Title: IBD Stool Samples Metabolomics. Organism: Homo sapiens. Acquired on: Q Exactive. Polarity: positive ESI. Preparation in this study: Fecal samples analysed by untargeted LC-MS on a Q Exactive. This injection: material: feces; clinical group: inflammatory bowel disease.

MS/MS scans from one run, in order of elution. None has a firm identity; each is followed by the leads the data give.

{"id": "F1", "pepmass": 452.3141, "z": "1+", "retention_time_s": 213, "masses": [95.086, 107.086, 110.071, 111.075, 121.102, 156.077, 159.117, 166.087, 180.103, 223.061, 272.153, 327.135, 406.307, 452.312], "heights": [8, 10, 95, 8, 9, 38, 8, 9, 11, 9, 12, 14, 24, 100], "ion": ["C7H11+", "C8H11+", "C5H8N3+", "", "C9H13+", "C6H10N3O2+", "C12H15+", "C9H12NO2+", "C10H14NO2+", "C11H11O5+", "", "", "C23H40N3O3+ loss of CH2O2", "C24H42N3O5+ (precursor)"]}
ID: Ion C24H42N3O5+, likely [M+H]+ of C24H41N3O5; structure open.
Structure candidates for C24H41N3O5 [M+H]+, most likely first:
  O=C(CCCCCCCC1OC1CCCCCCCCO)NC(Cc1cnc[nH]1)C(=O)O (in silico): 8%
  O=C(O)CCCCCCCCCCCCCCCCC(=O)NC(Cc1cnc[nH]1)C(=O)O (in silico): 8%
  none of these: 84%

{"id": "F2", "pepmass": 492.2105, "z": "1+", "retention_time_s": 213, "masses": [84.081, 86.097, 91.889, 91.891, 95.086, 107.086, 133.102, 159.117, 166.087, 180.102, 217.071, 323.137, 367.127, 492.211], "heights": [17, 19, 21, 17, 12, 11, 12, 12, 14, 28, 32, 18, 100, 72], "ion": ["C5H10N+", "C5H12N+", "", "", "C7H11+", "C8H11+", "C10H13+", "C12H15+", "C9H12NO2+", "C10H14NO2+", "C9H13O6+", "C17H20N2NaO3+", "C18H20N2NaO5+", "C25H31N3NaO6+ (precursor)"]}
ID: Ion C25H31N3NaO6+, likely [M+Na]+ of C25H31N3O6; structure open. This scan alone may not settle the call.

{"id": "F3", "pepmass": 423.1896, "z": "1+", "retention_time_s": 215, "masses": [81.070, 95.086, 118.087, 124.076, 133.065, 145.102, 180.102, 188.069, 280.095, 282.110, 353.248, 361.143, 371.258, 423.189], "heights": [12, 14, 25, 16, 15, 12, 16, 35, 14, 36, 12, 31, 15, 100], "ion": ["C6H9+", "C7H11+", "C5H12NO2+", "C7H10NO+", "C9H9O+", "C11H13+", "C10H14NO2+", "C9H11NNaO2+", "C15H15NNaO3+", "C15H17NNaO3+", "", "", "", "C22H28N2NaO5+ (precursor)"]}
ID: Ion formula probably C22H28N2NaO5+. Another ion of the same compound would help confirm this.

{"id": "F4", "pepmass": 194.1179, "z": "1+", "retention_time_s": 215, "masses": [89.060, 93.070, 121.102, 130.017, 133.087, 135.044, 135.117, 136.113, 137.097, 138.067, 149.060, 149.962, 177.128, 194.118], "heights": [62, 14, 18, 13, 16, 38, 86, 15, 13, 13, 17, 20, 12, 100], "ion": ["", "C7H9+", "C9H13+ loss of C2H3NO2", "", "", "C8H7O2+ loss of C3H9N", "C10H15+ loss of CHNO2", "C9H14N+ loss of C2H2O2", "C9H13O+ loss of C2H3NO", "", "C9H9O2+ loss of C2H7N", "", "", "C11H16NO2+ (precursor)"]}
ID: Ion formula probably C11H16NO2+. Possibly formed in the source.

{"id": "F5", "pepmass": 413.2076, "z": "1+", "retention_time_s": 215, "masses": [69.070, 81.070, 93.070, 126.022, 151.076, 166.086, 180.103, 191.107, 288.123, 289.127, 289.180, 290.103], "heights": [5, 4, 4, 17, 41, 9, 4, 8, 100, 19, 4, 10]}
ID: Candidate ion formulas, none certain: C23H29N2O5+ 0.68. The first would be C23H28N2O5 as [M+H]+. Under C23H29N2O5+: fragment formulas: 290.103 C15H16NO5+, 289.180 C18H25O3+, 288.123 C16H18NO4+, 191.107 C12H15O2+, 180.103 C10H14NO2+, 166.086 C9H12NO2+, 151.076 C9H11O2+, 93.070 C7H9+, 81.070 C6H9+, 69.070 C5H9+. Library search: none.

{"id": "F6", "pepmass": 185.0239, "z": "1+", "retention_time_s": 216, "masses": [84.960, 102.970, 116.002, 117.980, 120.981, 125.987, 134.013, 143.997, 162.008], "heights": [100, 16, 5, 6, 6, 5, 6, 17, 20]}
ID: Likely calcium adduct ion: CaC5H9N2O3+.

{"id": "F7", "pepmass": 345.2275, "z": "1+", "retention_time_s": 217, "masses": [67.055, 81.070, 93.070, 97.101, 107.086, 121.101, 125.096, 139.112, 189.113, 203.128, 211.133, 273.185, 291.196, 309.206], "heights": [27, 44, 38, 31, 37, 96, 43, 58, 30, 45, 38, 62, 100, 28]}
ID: Losses from the precursor: 2 H2O to 309.206, 3 H2O to 291.196. Small ions: 139.112 C9H15O+, 125.096 C8H13O+, 121.101 C9H13+, 107.086 C8H11+, 97.101 C7H13+, 93.070 C7H9+, 81.070 C6H9+, 67.055 C5H7+. Formula: undetermined. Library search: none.

{"id": "F8", "pepmass": 629.2963, "z": "1+", "retention_time_s": 217, "masses": [86.097, 132.042, 180.102, 202.084, 204.064, 205.071, 226.090, 303.170, 325.152, 327.132, 327.168, 329.148, 357.181, 358.187], "heights": [12, 28, 50, 99, 42, 14, 45, 29, 27, 83, 93, 100, 39, 17], "ion": ["C5H12N+", "C6H7NNaO+", "C10H14NO2+", "C10H13NNaO2+", "C9H11NNaO3+", "C8H13O6+", "", "C17H23N2O3+", "", "", "C17H24N2NaO3+", "C16H22N2NaO4+", "C20H25N2O4+", ""]}
ID: Ion formula probably C33H42N4NaO7+. Another ion of the same compound would help confirm this.

{"id": "F9", "pepmass": 171.1858, "z": "1+", "retention_time_s": 217, "masses": [72.045, 72.081, 86.097, 88.953, 89.071, 100.112, 101.116, 106.963, 111.081, 113.108, 142.147, 143.150, 148.977, 171.186], "heights": [9, 11, 9, 43, 13, 87, 5, 10, 6, 30, 100, 9, 6, 16], "ion": ["", "C4H10N+ loss of C6H13N", "C5H12N+ loss of C5H11N", "", "", "C6H14N+ loss of C4H9N", "", "", "", "C6H13N2+ loss of C4H10", "", "", "", "C10H23N2+ (precursor)"]}
ID: Ion C10H23N2+, likely [M+H]+ of C10H22N2; structure open.
Structure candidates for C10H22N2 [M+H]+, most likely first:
  N,N,N',N'-tetraethylethene-1,2-diamine, CCN(C=CN(CC)CC)CC: 17%
  none of these: 83%

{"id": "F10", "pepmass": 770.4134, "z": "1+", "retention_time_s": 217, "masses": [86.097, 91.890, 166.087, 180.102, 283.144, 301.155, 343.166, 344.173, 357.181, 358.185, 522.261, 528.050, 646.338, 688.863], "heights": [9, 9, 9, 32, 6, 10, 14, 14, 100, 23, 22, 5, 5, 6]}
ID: Small ions: 166.087 C9H12NO2+, 86.097 C5H12N+. Formula: undetermined. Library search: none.

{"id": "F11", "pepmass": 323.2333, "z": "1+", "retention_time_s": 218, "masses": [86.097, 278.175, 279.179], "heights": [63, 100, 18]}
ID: Losses from the precursor: C2H7N to 278.175. Candidate ion formulas, none certain: C18H31N2O3+ 0.85. The first would be C18H30N2O3 as [M+H]+. Under C18H31N2O3+: main product ions: 278.175 C16H24NO3+, 86.097 C5H12N+. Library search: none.

{"id": "F12", "pepmass": 229.1437, "z": "1+", "retention_time_s": 219, "masses": [81.070, 105.070, 107.086, 119.086, 121.101, 123.117, 147.117, 148.120, 157.101, 165.128, 175.112, 193.123, 211.133, 229.144], "heights": [26, 17, 8, 16, 11, 18, 100, 12, 17, 42, 17, 8, 11, 93], "ion": ["C6H9+", "C8H9+", "C8H11+", "C9H11+", "C9H13+", "C9H15+", "C11H15+ loss of CH6O4", "", "C12H13+ loss of H8O4", "C11H17O+ loss of CH2O2 + H2O", "C12H15O+ loss of 3 H2O", "C12H17O2+ loss of 2 H2O", "C12H19O3+ loss of H2O", "C12H21O4+ (precursor)"]}
ID: Probably FA 12:2;O2, C12H20O4, as [M+H]+.

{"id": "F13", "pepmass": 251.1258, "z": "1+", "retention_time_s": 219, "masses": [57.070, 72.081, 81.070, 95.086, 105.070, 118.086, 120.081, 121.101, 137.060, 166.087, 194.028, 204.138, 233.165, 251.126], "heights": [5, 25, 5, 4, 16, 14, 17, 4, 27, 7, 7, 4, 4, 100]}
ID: Small ions: 121.101 C9H13+, 120.081 C8H10N+, 118.086 C5H12NO2+, 95.086 C7H11+, 81.070 C6H9+, 72.081 C4H10N+, 57.070 C4H9+. Possible markers: 120.081 (phenylalanine immonium). Formula: undetermined. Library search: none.

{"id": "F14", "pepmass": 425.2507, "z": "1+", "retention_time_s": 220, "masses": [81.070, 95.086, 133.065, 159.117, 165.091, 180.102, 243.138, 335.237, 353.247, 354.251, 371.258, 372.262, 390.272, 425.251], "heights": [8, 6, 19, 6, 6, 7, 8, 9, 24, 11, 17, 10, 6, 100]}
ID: Small ions: 159.117 C12H15+, 95.086 C7H11+, 81.070 C6H9+. Formula: undetermined. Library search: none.

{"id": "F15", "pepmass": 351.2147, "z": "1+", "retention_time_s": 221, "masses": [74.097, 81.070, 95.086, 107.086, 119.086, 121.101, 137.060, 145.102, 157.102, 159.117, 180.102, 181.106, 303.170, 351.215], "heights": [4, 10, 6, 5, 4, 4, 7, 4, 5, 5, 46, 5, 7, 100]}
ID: Ion formula C18H32NaO5+; adduct and structure open. Another ion of the same compound would help confirm this.

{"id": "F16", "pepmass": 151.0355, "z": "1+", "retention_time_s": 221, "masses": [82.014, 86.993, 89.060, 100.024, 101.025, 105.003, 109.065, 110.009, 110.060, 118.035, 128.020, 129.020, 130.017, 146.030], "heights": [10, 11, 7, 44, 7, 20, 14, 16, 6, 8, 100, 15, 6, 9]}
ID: Likely magnesium adduct ion: MgC5H7N2O2+.

{"id": "F17", "pepmass": 480.3137, "z": "1+", "retention_time_s": 221, "masses": [104.107, 184.074, 382.347, 383.351], "heights": [31, 9, 100, 31], "ion": ["C5H14NO+", "", "C27H44N+ loss of H2O4S", ""]}
ID: Ion C27H46NO4S+, likely [M+H]+ of C27H45NO4S; structure open. Likely class: Steroids and steroid derivatives. This scan alone may not settle the call.

{"id": "F18", "pepmass": 419.1946, "z": "1+", "retention_time_s": 222, "masses": [67.055, 81.070, 93.070, 95.086, 97.065, 121.101, 133.102, 147.066, 161.132, 188.069, 275.201, 294.110, 295.114, 419.194], "heights": [2, 4, 2, 3, 2, 2, 2, 9, 2, 13, 4, 42, 7, 100], "ion": ["C5H7+", "C6H9+", "C7H9+", "C7H11+", "C6H9O+", "C9H13+", "C10H13+", "C6H11O4+", "C12H17+", "C9H11NNaO2+", "", "C16H17NNaO3+", "", "C23H28N2NaO4+ (precursor)"]}
ID: Ion formula probably C23H28N2NaO4+.

{"id": "F19", "pepmass": 250.1122, "z": "1+", "retention_time_s": 222, "masses": [69.070, 120.081, 166.086, 182.050, 183.054, 194.050, 250.112], "heights": [15, 23, 14, 100, 6, 16, 59], "ion": ["C5H9+", "C8H10N+", "", "C6H8N5S+ loss of C5H8", "", "C7H8N5S+ loss of C4H8", "C11H16N5S+ (precursor)"]}
ID: Tentatively N-(3-methylbut-2-enyl)-2-methylsulfanyl-7H-purin-6-amine, CSc1nc(NCC=C(C)C)c2[nH]cnc2n1 (C11H15N5S, [M+H]+).
Structure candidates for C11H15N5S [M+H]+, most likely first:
  N-(3-methylbut-2-enyl)-2-methylsulfanyl-7H-purin-6-amine, CSc1nc(NCC=C(C)C)c2[nH]cnc2n1: 59%
  none of these: 41%

{"id": "F20", "pepmass": 589.3023, "z": "1+", "retention_time_s": 223, "masses": [299.139, 333.184, 343.165, 346.192, 347.195, 348.207, 349.210, 392.197, 406.212, 421.236, 464.218, 465.225, 466.231, 589.302], "heights": [19, 28, 34, 52, 13, 51, 12, 21, 31, 21, 100, 69, 26, 18], "ion": ["C17H19N2O3+", "C21H23N3O+•", "C19H23N2O4+", "C22H24N3O+", "", "C22H26N3O+", "", "C23H26N3O3+", "C24H28N3O3+", "C25H31N3O3+•", "C26H30N3O5+", "", "", "C33H41N4O6+ (precursor)"]}
ID: Ion C33H41N4O6+, likely [M+H]+ of C33H40N4O6; structure open. Likely class: Tetrapyrroles and derivatives.
Structure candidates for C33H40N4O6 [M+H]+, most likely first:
  CC=C1C(=CC2=NC(=Cc3[nH]c(CC4NC(=O)C(CC)=C4C)c(C)c3CCC(=O)O)C(CCC(=O)O)=C2C)NC(=O)C1C (in silico): 10%
  none of these: 90%

{"id": "F21", "pepmass": 611.2858, "z": "1+", "retention_time_s": 224, "masses": [124.076, 180.102, 181.106, 182.108, 202.085, 278.140, 279.147, 303.171, 304.174, 305.177, 311.137, 323.138, 370.190, 428.196], "heights": [12, 100, 48, 6, 7, 6, 6, 16, 26, 6, 9, 5, 12, 8], "ion": ["C7H10NO+", "C10H14NO2+", "", "", "C10H13NNaO2+", "C15H20NO4+", "C16H20N2NaO+", "C17H23N2O3+", "C12H27NNaO6+", "", "C16H20N2NaO3+", "C17H20N2NaO3+", "C22H25N3NaO+", "C24H27N3NaO3+"]}
ID: Ion C33H40N4NaO6+, likely [M+Na]+ of C33H40N4O6; structure open.
Structure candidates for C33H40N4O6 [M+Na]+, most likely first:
  C=CC1=C(C)C(Cc2[nH]c(Cc3[nH]c(CC4NC(=O)C(C)=C4C=C)c(C)c3CCC(=O)O)c(CCC(=O)O)c2C)NC1=O: 23%
  none of these: 77%

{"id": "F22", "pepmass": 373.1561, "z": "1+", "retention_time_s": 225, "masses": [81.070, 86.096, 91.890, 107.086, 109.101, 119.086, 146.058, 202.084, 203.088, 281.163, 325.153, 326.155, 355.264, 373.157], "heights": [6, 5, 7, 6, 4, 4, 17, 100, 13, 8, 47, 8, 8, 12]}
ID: Losses from the precursor: CH4S to 325.153. Small ions: 107.086 C8H11+, 81.070 C6H9+. Formula: undetermined. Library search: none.

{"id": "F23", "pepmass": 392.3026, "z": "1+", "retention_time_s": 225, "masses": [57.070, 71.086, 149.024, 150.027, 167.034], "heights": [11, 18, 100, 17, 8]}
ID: Ion formula probably C20H42NO6+. This spectrum alone may not be enough to confirm it.

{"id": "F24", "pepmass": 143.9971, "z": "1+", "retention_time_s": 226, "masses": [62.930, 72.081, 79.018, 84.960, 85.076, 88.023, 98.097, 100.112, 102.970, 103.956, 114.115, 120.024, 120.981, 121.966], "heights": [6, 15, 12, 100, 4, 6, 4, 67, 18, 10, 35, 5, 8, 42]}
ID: Small ions: 79.018 C5H3O+. Formula: undetermined. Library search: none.

{"id": "F25", "pepmass": 422.3116, "z": "1+", "retention_time_s": 226, "masses": [67.055, 71.086, 81.070, 95.086, 97.101, 99.081, 123.117, 125.096, 159.117, 173.118, 177.128, 189.113, 195.139, 277.216], "heights": [51, 42, 82, 36, 48, 45, 44, 55, 40, 64, 40, 65, 65, 100], "ion": ["C5H7+", "C5H11+", "C6H9+", "C7H11+", "C7H13+", "C6H11O+", "C9H15+", "C8H13O+", "C12H15+", "C9H17O3+", "C12H17O+", "C9H17O4+", "C12H19O2+", "C18H29O2+"]}
ID: Probably MG 18:1;O3, C21H40O7, as [M+NH4]+.

{"id": "F26", "pepmass": 387.2749, "z": "1+", "retention_time_s": 227, "masses": [67.055, 81.070, 93.070, 95.086, 109.101, 121.101, 123.117, 125.097, 135.117, 155.107, 159.117, 173.118, 177.128, 277.217], "heights": [55, 100, 26, 30, 30, 23, 36, 26, 25, 23, 29, 32, 25, 47], "ion": ["C5H7+", "C6H9+", "C7H9+", "C7H11+", "C8H13+", "C9H13+", "C9H15+", "C8H13O+", "C10H15+", "C9H15O2+", "C12H15+", "C9H17O3+", "C12H17O+", "C18H29O2+"]}
ID: Ion C21H39O6+, likely [M+H]+ of C21H38O6; structure open.

{"id": "F27", "pepmass": 609.3282, "z": "1+", "retention_time_s": 227, "masses": [124.076, 180.102, 181.106, 303.171, 304.174, 319.166], "heights": [9, 100, 15, 24, 8, 23], "ion": ["C7H10NO+", "C10H14NO2+", "", "C17H23N2O3+", "", "C17H23N2O4+"]}
ID: Ion C33H45N4O7+, likely [M+H]+ of C33H44N4O7; structure open. Likely class: Tetrapyrroles and derivatives.
Structure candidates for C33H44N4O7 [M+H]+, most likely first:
  CCC1=C(C)C(Cc2[nH]c(Cc3[nH]c(CC4NC(=O)C(C)=C4CCO)c(C)c3CCC(=O)O)c(CCC(=O)O)c2C)NC1=O: 30%
  CC=C1C(=O)NC(Cc2[nH]c(Cc3[nH]c(=CC4NC(=O)C(C)C4CC)c(=CO)c3CCC(=O)O)c(CCC(=O)O)c2C)C1C: 4%
  CCC1C(=O)NC(Cc2[nH]c(Cc3[nH]c(C=C4NC(=O)C(C)C4CC)c(C)c3CCC(=O)O)c(CCC(=O)O)c2C)C1=CO: 4%
  none of these: 62%

{"id": "F28", "pepmass": 605.2968, "z": "1+", "retention_time_s": 228, "masses": [124.076, 133.065, 166.086, 180.102, 285.124, 287.139, 299.140, 301.155, 303.134, 303.171, 305.150, 315.050, 480.129, 480.213], "heights": [14, 6, 34, 100, 5, 8, 21, 13, 6, 38, 11, 11, 9, 12], "ion": ["C7H10NO+", "C9H9O+", "C9H12NO2+", "C10H14NO2+", "C16H17N2O3+", "C16H19N2O3+", "C17H19N2O3+", "C17H21N2O3+", "C16H19N2O4+", "C17H23N2O3+", "C16H21N2O4+", "C16H11O7+", "", "C26H30N3O6+"]}
ID: Ion C33H41N4O7+, likely [M+H]+ of C33H40N4O7; structure open. Likely class: Tetrapyrroles and derivatives.

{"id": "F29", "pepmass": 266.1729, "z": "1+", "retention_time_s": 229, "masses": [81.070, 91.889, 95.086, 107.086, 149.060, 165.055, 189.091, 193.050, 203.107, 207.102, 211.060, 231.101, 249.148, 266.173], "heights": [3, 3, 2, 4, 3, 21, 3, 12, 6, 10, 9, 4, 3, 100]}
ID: Small ions: 95.086 C7H11+, 81.070 C6H9+. Formula: undetermined. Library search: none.
